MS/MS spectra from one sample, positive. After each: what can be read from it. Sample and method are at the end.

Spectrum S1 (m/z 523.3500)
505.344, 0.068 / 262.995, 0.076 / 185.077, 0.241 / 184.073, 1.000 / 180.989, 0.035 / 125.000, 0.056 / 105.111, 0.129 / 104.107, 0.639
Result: By mass alone: 104.107 C5H14NO+. Often a marker: 104.107 (choline); isomers are possible. No confident formula. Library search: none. tR 5.6 min.

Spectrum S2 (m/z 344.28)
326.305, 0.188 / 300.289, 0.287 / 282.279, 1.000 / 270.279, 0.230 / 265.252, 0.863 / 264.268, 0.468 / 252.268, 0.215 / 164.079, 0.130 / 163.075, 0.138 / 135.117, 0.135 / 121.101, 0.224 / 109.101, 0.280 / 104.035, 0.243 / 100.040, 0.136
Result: By mass alone: 135.117 C10H15+, 121.101 C9H13+, 109.101 C8H13+, 104.035 C3H6NO3+, 100.040 C4H6NO2+. No confident formula. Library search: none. tR 5.9 min.

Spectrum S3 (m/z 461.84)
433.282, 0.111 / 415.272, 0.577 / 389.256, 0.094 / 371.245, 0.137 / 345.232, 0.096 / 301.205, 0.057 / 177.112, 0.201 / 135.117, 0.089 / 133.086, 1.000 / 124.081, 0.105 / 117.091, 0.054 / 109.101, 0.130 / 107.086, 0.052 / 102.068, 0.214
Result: By mass alone: 135.117 C10H15+, 133.086 C6H13O3+, 117.091 C6H13O2+, 109.101 C8H13+, 107.086 C8H11+. Often a marker: 133.086 (polyethylene glycol unit); isomers are possible. No confident formula. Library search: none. tR 6.0 min.

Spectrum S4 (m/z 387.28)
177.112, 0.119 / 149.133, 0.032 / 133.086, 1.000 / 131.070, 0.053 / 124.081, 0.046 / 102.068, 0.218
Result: By mass alone: 133.086 C6H13O3+, 131.070 C6H11O3+. Often a marker: 133.086 (polyethylene glycol unit); isomers are possible. No confident formula. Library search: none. tR 6.0 min.

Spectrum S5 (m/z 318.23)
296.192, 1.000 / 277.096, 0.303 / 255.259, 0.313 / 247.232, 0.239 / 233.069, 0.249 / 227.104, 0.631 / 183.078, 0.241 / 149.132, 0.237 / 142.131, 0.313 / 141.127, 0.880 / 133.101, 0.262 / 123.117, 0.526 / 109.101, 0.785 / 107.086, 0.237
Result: By mass alone: 123.117 C9H15+, 109.101 C8H13+, 107.086 C8H11+. No confident formula. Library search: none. tR 6.0 min.

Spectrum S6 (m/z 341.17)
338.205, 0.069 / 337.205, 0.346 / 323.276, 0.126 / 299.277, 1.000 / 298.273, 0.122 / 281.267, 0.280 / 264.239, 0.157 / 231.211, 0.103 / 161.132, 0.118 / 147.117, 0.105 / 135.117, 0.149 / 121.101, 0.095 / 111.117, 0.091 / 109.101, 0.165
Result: By mass alone: 147.117 C11H15+, 135.117 C10H15+, 121.101 C9H13+, 111.117 C8H15+, 109.101 C8H13+. No confident formula. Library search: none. tR 6.1 min.

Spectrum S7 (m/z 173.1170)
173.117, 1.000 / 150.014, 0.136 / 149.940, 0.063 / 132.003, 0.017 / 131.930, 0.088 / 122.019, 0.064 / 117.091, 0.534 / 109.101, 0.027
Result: By mass alone: 117.091 C6H13O2+, 109.101 C8H13+. No confident formula. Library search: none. tR 6.3 min.

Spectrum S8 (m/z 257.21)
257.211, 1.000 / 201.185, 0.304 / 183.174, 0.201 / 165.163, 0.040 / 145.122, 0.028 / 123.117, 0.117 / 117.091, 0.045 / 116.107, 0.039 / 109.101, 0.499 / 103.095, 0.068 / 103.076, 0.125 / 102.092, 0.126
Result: By mass alone: 165.163 C12H21+, 145.122 C8H17O2+, 123.117 C9H15+, 117.091 C6H13O2+, 109.101 C8H13+, 103.076 C5H11O2+. No confident formula. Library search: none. tR 6.4 min.

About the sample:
Organisms in the study include: Homo sapiens, Felis catus
Mass spectrometer: qExactive
Sample: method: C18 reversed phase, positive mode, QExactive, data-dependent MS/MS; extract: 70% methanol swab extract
Project: Fermentation Festival Samples GNPS
